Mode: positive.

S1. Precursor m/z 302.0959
- 72.0815 [16] C4H10N+
- 86.0970 [7]
- 135.0555 [45] C7H7N2O+ loss of C8H9NOS
- 136.0757 [15] C8H10NO+ loss of C7H6N2OS
- 137.0837 [19] C8H11NO+•
- 143.1180 [25]
- 154.0864 [31] C8H12NO2+ loss of C7H4N2S
- 157.1335 [3]
- 168.0480 [100] C8H10NOS+ loss of C7H6N2O
- 171.1129 [9]
- 269.1161 [23] C15H15N3O2+•
- 302.0959 [89] precursor
Annotation: Tentatively Cc1c[nH]c(CSc2nc3ccc(O)cc3[nH]2)c(C)c1=O (C15H15N3O2S, [M+H]+). Retention 2.0 min.
Ranked candidates for C15H15N3O2S [M+H]+: Cc1c[nH]c(CSc2nc3ccc(O)cc3[nH]2)c(C)c1=O (56%) | COc1ccnc(CSc2nc3c(O)cccc3[nH]2)c1C (in silico) (4%) | not listed (40%)

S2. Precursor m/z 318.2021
- 60.0451 [11] C2H6NO+
- 69.0705 [4]
- 70.0297 [3]
- 70.0659 [19] C4H8N+
- 72.0816 [29] C4H10N+
- 84.0398 [3]
- 84.0448 [5] C4H6NO+
- 84.0815 [15] C5H10N+
- 86.0971 [31] C5H12N+
- 87.0559 [9] C3H7N2O+
- 97.8733 [3]
- 114.0915 [12] C6H12NO+
- 120.0811 [17] C8H10N+ loss of C6H18N2O5
- 129.1025 [9] C6H13N2O+ loss of C8H15NO4
- 130.0873 [4]
- 159.1129 [100] C7H15N2O2+ loss of C7H13NO3
- 173.1285 [47] C8H17N2O2+ loss of C6H11NO3
- 187.1082 [25] C8H15N2O3+ loss of C6H13NO2
- 201.1239 [9] C9H17N2O3+ loss of C5H11NO2
- 300.0800 [8]
Annotation: Tentatively Ser-Val-Leu, CC(C)CC(NC(=O)C(NC(=O)C(N)CO)C(C)C)C(=O)O or a related isomer (C14H27N3O5, [M+H]+). Class: Carboxylic acids and derivatives. Retention 2.1 min.
Ranked candidates for C14H27N3O5 [M+H]+: Ser-Val-Ile, CCC(C)C(NC(=O)C(NC(=O)C(N)CO)C(C)C)C(=O)O (20%) | Ser-Val-Leu, CC(C)CC(NC(=O)C(NC(=O)C(N)CO)C(C)C)C(=O)O (15%) | Ser-Leu-Val, CC(C)CC(NC(=O)C(N)CO)C(=O)NC(C(=O)O)C(C)C (7%) | not listed (58%)

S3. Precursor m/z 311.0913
- 70.0659 [3]
- 84.0815 [2]
- 86.0970 [3]
- 120.0814 [2]
- 126.0918 [2]
- 136.0758 [2]
- 223.0757 [6] C15H11O2+ loss of C3H4O3
- 237.0913 [12] C16H13O2+ loss of C2H2O3
- 265.0860 [40] C17H13O3+ loss of CH2O2
- 283.0962 [3] C17H15O4+ loss of CO
- 293.0807 [5] C18H13O4+ loss of H2O
- 311.0914 [100] precursor
Annotation: C18H15O5+; most likely C18H14O5 as [M+H]+. No structure assigned. Retention 2.6 min.

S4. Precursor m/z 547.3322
- 87.0447 [10] C4H7O2+
- 89.0603 [100] C4H9O2+ (piece *CCOCCO)
- 133.0861 [44] C6H13O3+ (piece *CCOCCOCCO)
- 177.1123 [9] C8H17O4+ (piece *CCOCCOCCOCCO)
Annotation: [M+H]+ of C24H50O13, probably dodecaethylene glycol, OCCOCCOCCOCCOCCOCCOCCOCCOCCOCCOCCOCCO. Retention 2.7 min.
Ranked candidates for C24H50O13 [M+H]+: dodecaethylene glycol, OCCOCCOCCOCCOCCOCCOCCOCCOCCOCCOCCOCCO (84%) | not listed (16%)

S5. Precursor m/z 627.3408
- 55.0551 [3]
- 70.0658 [6] C4H8N+
- 83.0862 [6] C6H11+
- 86.0968 [8] C5H12N+
- 126.0914 [8] C7H12NO+
- 166.0862 [3]
- 168.1018 [3]
- 180.1015 [15] C10H14NO2+
- 287.1389 [5] C16H19N2O3+
- 292.1184 [4] C15H18NO5+
- 299.1396 [5] C17H19N2O3+
- 301.1548 [5] C17H21N2O3+
- 303.1699 [6]
- 343.1652 [6] C19H23N2O4+
- 345.1449 [8] C18H21N2O5+
- 359.1609 [23] C19H23N2O5+
- 361.1740 [4]
- 377.1710 [100] C19H25N2O6+
- 466.2346 [17] C26H32N3O5+ loss of C7H15NO3
- 468.2485 [4]
- 484.2451 [12] C26H34N3O6+ loss of C7H13NO2
- 502.2550 [31] C26H36N3O7+ loss of C7H11NO
Annotation: Best ion formula, uncertain: C33H47N4O8+. Retention 3.3 min.

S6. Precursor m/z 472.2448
- 124.0758 [5] C7H10NO+
- 168.0657 [5] C8H10NO3+
- 180.1020 [100] C10H14NO2+
- 303.1704 [30] C17H23N2O3+ loss of C8H11NO3
- 347.1602 [30] C18H23N2O5+ loss of C7H11NO
- 472.2442 [4] precursor
Annotation: Best ion formula, uncertain: C25H34N3O6+. This scan alone may not settle the call. Retention 3.3 min.

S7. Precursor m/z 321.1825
- 55.0552 [14] C4H7+
- 61.0762 [4]
- 83.0862 [27] C6H11+
- 91.0549 [4] C7H7+
- 95.0865 [9] C7H11+
- 97.0656 [10] C6H9O+
- 108.0450 [6] C6H6NO+
- 108.0811 [42] C7H10N+
- 122.0607 [14] C7H8NO+ loss of C10H17NO3
- 124.0766 [11] C7H10NO+ loss of C10H15NO3
- 126.0917 [43] C7H12NO+ loss of C10H13NO3
- 135.1176 [5] C10H15+ loss of C7H10N2O4
- 136.0765 [13] C8H10NO+ loss of C9H15NO3
- 138.0914 [24] C8H12NO+ loss of C9H13NO3
- 140.1077 [13] C8H14NO+ loss of C9H11NO3
- 150.0549 [40] C8H8NO2+ loss of C9H17NO2
- 150.0917 [31] C9H12NO+ loss of C8H13NO3
- 152.0714 [6] C8H10NO2+ loss of C9H15NO2
- 164.0719 [14] C9H10NO2+ loss of C8H15NO2
- 168.1024 [35] C9H14NO2+ loss of C8H11NO2
- 178.0866 [25] C10H12NO2+ loss of C7H13NO2
- 179.9452 [5]
- 180.1025 [13] C10H14NO2+ loss of C7H11NO2
- 196.0971 [100] C10H14NO3+ loss of C7H11NO
- 230.1198 [8]
- 233.1653 [10] C14H21N2O+ loss of C3H4O3
- 243.1520 [5]
- 244.1342 [10] C15H18NO2+ loss of C2H7NO2
- 261.1606 [15] C15H21N2O2+ loss of C2H4O2
- 272.1288 [22] C16H18NO3+ loss of CH7NO
- 275.1767 [17] C16H23N2O2+ loss of CH2O2
- 289.1549 [53] C16H21N2O3+ loss of CH4O
- 303.1698 [27]
- 303.2336 [6]
- 304.1517 [5]
Annotation: Best ion formula, uncertain: C17H25N2O4+. Retention 3.6 min.

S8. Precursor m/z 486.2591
- 55.0302 [6] C2H3N2+
- 57.9828 [6]
- 62.0801 [6]
- 78.0629 [6]
- 83.0863 [18] C6H11+
- 91.0559 [6]
- 126.0920 [17] C7H12NO+
- 133.1012 [7] C10H13+
- 166.0865 [9] C9H12NO2+
- 167.8015 [7]
- 180.1021 [17] C10H14NO2+
- 182.0818 [11] C9H12NO3+
- 191.1451 [7]
- 329.1508 [13] C18H21N2O4+ loss of C8H15NO2
- 343.1672 [8] C19H23N2O4+ loss of C7H13NO2
- 346.1518 [14]
- 361.1785 [37]
- 486.2602 [100] precursor
Annotation: Best ion formula, uncertain: C26H36N3O6+. This scan alone may not settle the call. Retention 4.0 min.

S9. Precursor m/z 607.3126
- 55.0549 [10] C4H7+
- 79.9578 [4]
- 83.0862 [12] C6H11+
- 108.0812 [12] C7H10N+
- 126.0916 [18] C7H12NO+
- 150.0919 [24] C9H12NO+
- 152.0711 [6] C8H10NO2+
- 166.0870 [5] C9H12NO2+
- 168.1021 [83] C9H14NO2+
- 180.0882 [6]
- 180.1018 [22] C10H14NO2+
- 185.2313 [5]
- 229.1341 [25] C14H17N2O+
- 271.1439 [14] C16H19N2O2+
- 273.1246 [7] C15H17N2O3+
- 275.1748 [11]
- 289.1548 [100] C16H21N2O3+
- 293.1857 [39] C16H25N2O3+
- 301.1552 [20] C17H21N2O3+
- 303.1687 [8]
- 305.1877 [5] C17H25N2O3+
- 308.1454 [5]
- 315.1338 [6] C17H19N2O4+
- 330.6951 [4]
- 347.1616 [12] C18H23N2O5+
- 551.4681 [5]
Annotation: C33H43N4O7+; most likely C33H42N4O7 as [M+H]+. No structure assigned. Retention 4.1 min.
Ranked candidates for C33H42N4O7 [M+H]+: CC=C1C(=O)NC(Cc2[nH]c(Cc3[nH]c(C=C4NC(=O)C(C)C4CC)c(C)c3CCC(=O)O)c(CCC(=O)O)c2C)C1=CO (9%) | C=CC1=C(C)C(Cc2[nH]c(Cc3[nH]c(CC4NC(=O)C(C)=C4C(C)O)c(C)c3CCC(=O)O)c(CCC(=O)O)c2C)NC1=O (in silico) (4%) | C=CC1=C(C)C(Cc2[nH]c(Cc3[nH]c(CC4NC(=O)C(C)=C4CCO)c(C)c3CCC(=O)O)c(CCC(=O)O)c2C)NC1=O (in silico) (3%) | not listed (84%)

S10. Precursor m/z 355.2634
- 55.0549 [4] C4H7+
- 67.0550 [7] C5H7+
- 69.0705 [4] C5H9+
- 79.0549 [4] C6H7+
- 81.0706 [10] C6H9+
- 83.0859 [6] C6H11+
- 93.0705 [8] C7H9+
- 95.0860 [11] C7H11+
- 105.0705 [7] C8H9+
- 107.0861 [13] C8H11+
- 119.0857 [4] C9H11+
- 121.1016 [9] C9H13+
- 131.0857 [6] C10H11+
- 133.1017 [8] C10H13+
- 135.1173 [8] C10H15+
- 137.0597 [5] C8H9O2+
- 143.0859 [4] C11H11+
- 145.1010 [15] C11H13+
- 147.1172 [11] C11H15+
- 149.1326 [7] C11H17+
- 157.1021 [6] C12H13+ loss of C12H22O2
- 159.1171 [14] C12H15+ loss of C12H20O2
- 161.1328 [8] C12H17+ loss of C12H18O2
- 163.0391 [6]
- 173.1335 [6] C13H17+ loss of C11H18O2
- 177.0547 [5]
- 185.1332 [5] C14H17+ loss of C10H18O2
- 187.1479 [5] C14H19+ loss of C10H16O2
- 199.1488 [5] C15H19+ loss of C9H16O2
- 213.1646 [8] C16H21+ loss of C8H14O2
- 227.1790 [5]
- 241.1963 [6] C18H25+ loss of C6H10O2
- 273.1859 [5] C18H25O2+ loss of C6H10
- 319.2437 [11] C24H31+ loss of 2 H2O
- 337.2532 [12] C24H33O+ loss of H2O
- 355.2642 [100] precursor
Annotation: C24H35O2+; most likely C24H38O4 as [M+H-2H2O]+. No structure assigned. Retention 4.3 min.
Ranked candidates for C24H38O4 [M+H-2H2O]+: 3a,7k-chenodeoxy-cholic-acid, CC(CCC(=O)O)C1CCC2C3C(=O)CC4CC(O)CCC4(C)C3CCC12C (18%) | Apocholic acid, CC(CCC(=O)O)C1CCC2=C3CCC4CC(O)CCC4(C)C3CC(O)C21C (15%) | CC(CCC(=O)O)C1CCC2C3CC(=O)C4CC(O)CCC4(C)C3CCC12C (15%) | CC(CCC(=O)O)C1CCC2C3CC=C4CC(O)CCC4(C)C3C(O)CC12C (4%) | not listed (48%)

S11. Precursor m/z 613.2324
- 70.0657 [5] C4H8N+
- 132.8901 [5]
- 180.1021 [5] C10H14NO2+
- 188.7770 [5]
- 224.0513 [5] C14H7FNO+
- 227.9094 [6]
- 345.1140 [5]
- 423.1119 [63] C24H17FN2NaO3+ loss of C9H18O4
- 424.1175 [11]
- 456.1079 [9]
- 462.1324 [70]
- 477.1907 [9]
- 478.1997 [22]
- 481.1535 [13]
- 505.7452 [5]
- 570.1760 [55]
- 571.1840 [14]
- 613.2314 [100] precursor
Annotation: C33H35FN2NaO7+; most likely C33H35FN2O7 as [M+Na]+. No structure assigned. This ion alone may not settle the call. Retention 4.3 min.

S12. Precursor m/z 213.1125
- 50.0634 [2]
- 53.0395 [3] C4H5+ loss of C7H12O4
- 55.0185 [2]
- 59.0498 [5] C3H7O+ loss of C8H10O3
- 67.0549 [4] C5H7+ loss of C6H10O4
- 71.0497 [3] C4H7O+ loss of C7H10O3
- 73.0655 [57] C4H9O+ loss of C7H8O3
- 79.0549 [3] C6H7+ loss of C5H10O4
- 81.0340 [9] C5H5O+ loss of C6H12O3
- 81.0708 [2]
- 85.0653 [3]
- 88.0762 [8]
- 93.0705 [3] C7H9+ loss of C4H8O4
- 95.0493 [6] C6H7O+ loss of C5H10O3
- 95.0859 [3] C7H11+ loss of C4H6O4
- 97.0287 [7] C5H5O2+ loss of C6H12O2
- 97.0653 [12] C6H9O+ loss of C5H8O3
- 109.0290 [13] C6H5O2+ loss of C5H12O2
- 110.9587 [2]
- 111.0445 [3] C6H7O2+ loss of C5H10O2
- 113.0604 [4] C6H9O2+ loss of C5H8O2
- 123.0445 [3] C7H7O2+ loss of C4H10O2
- 124.0522 [12] C7H8O2+•
- 125.0598 [11] C7H9O2+ loss of C4H8O2
- 139.0391 [43] C7H7O3+ loss of C4H10O
- 140.0474 [6]
- 141.0547 [65] C7H9O3+ loss of C4H8O
- 148.0473 [2]
- 157.1012 [3]
- 166.9906 [3]
- 171.1173 [4]
- 213.1125 [100] precursor
Annotation: C11H17O4+; most likely C11H16O4 as [M+H]+. No structure assigned. Retention 5.0 min.

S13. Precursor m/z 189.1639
- 55.0552 [1]
- 67.0549 [4] C5H7+ loss of C9H14
- 79.0548 [4] C6H7+ loss of C8H14
- 81.0707 [11] C6H9+ loss of C8H12
- 91.0548 [8] C7H7+ loss of C7H14
- 93.0705 [10] C7H9+ loss of C7H12
- 95.0862 [16] C7H11+ loss of C7H10
- 105.0703 [8] C8H9+ loss of C6H12
- 107.0860 [19] C8H11+ loss of C6H10
- 109.1016 [3] C8H13+ loss of C6H8
- 119.0859 [13] C9H11+ loss of C5H10
- 121.1016 [15] C9H13+ loss of C5H8
- 133.0656 [3]
- 133.1013 [23] C10H13+ loss of C4H8
- 147.0808 [4]
- 147.1170 [19] C11H15+ loss of C3H6
- 148.0875 [2]
- 161.1326 [10] C12H17+ loss of C2H4
- 166.0915 [1]
- 171.1171 [2]
- 172.0871 [2]
- 174.1042 [31]
- 189.1639 [100] precursor
Annotation: The ion is C14H21+. Retention 5.2 min.

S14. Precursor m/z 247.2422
- 67.0550 [15] C5H7+ loss of C13H24
- 69.0708 [6] C5H9+ loss of C13H22
- 79.0548 [7] C6H7+ loss of C12H24
- 81.0705 [17] C6H9+ loss of C12H22
- 83.0860 [4] C6H11+ loss of C12H20
- 93.0705 [14] C7H9+ loss of C11H22
- 95.0861 [18] C7H11+ loss of C11H20
- 97.1017 [6] C7H13+ loss of C11H18
- 107.0861 [12] C8H11+ loss of C10H20
- 109.1016 [10] C8H13+ loss of C10H18
- 119.0861 [4] C9H11+ loss of C9H20
- 121.1015 [55] C9H13+ loss of C9H18
- 124.0872 [100]
- 133.1014 [8] C10H13+ loss of C8H18
- 135.1170 [29] C10H15+ loss of C8H16
- 145.1013 [4]
- 148.0871 [4]
- 149.1325 [12] C11H17+ loss of C7H14
- 165.1138 [4]
- 165.1649 [3]
- 177.0912 [4]
- 201.0909 [14]
- 201.1642 [41]
- 247.2423 [37] precursor
Annotation: The ion is C18H31+. Retention 6.2 min.
Ranked candidates: octadeca-7,9,12-trien-6-ol, CCCCCC=CCC=CC=CC(O)CCCCC as [M+H-H2O]+ (16%) | octadeca-9,12,15-trien-8-ol, CCC=CCC=CCC=CC(O)CCCCCCC as [M+H-H2O]+ (8%) | octadeca-3,6,9,12-tetraene, CCC=CCC=CCC=CCC=CCCCCC as [M+H]+ (6%) | not listed (70%)

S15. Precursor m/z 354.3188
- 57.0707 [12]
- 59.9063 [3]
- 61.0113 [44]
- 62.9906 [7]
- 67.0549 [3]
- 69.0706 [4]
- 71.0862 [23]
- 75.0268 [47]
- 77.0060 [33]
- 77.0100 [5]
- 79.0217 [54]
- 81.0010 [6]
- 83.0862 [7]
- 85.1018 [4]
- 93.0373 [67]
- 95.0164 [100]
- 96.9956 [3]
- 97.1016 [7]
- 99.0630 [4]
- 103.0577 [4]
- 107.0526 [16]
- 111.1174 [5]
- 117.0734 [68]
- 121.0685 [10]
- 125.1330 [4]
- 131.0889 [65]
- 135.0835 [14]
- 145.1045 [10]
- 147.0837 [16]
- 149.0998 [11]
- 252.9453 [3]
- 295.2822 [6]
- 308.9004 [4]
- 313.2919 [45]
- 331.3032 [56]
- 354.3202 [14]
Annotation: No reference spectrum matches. Formula: undetermined. By mass alone: 97.1016 C7H13+, 83.0862 C6H11+, 71.0862 C5H11+. Retention 6.6 min.

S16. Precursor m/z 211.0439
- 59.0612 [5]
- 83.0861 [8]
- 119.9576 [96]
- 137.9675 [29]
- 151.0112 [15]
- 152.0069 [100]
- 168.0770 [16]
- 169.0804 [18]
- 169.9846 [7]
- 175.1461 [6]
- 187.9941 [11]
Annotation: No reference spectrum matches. Formula: undetermined. Retention 6.8 min.

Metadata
Species: Homo sapiens
MS platform: Q Exactive
Run details: method: C18 reverse phase, ESI positive, Q Exactive; clinical group: rheumatoid arthritis; extract: methanol-water (1:1); treatment: anti-inflammatory diet; material: feces; time: visit T3
Title: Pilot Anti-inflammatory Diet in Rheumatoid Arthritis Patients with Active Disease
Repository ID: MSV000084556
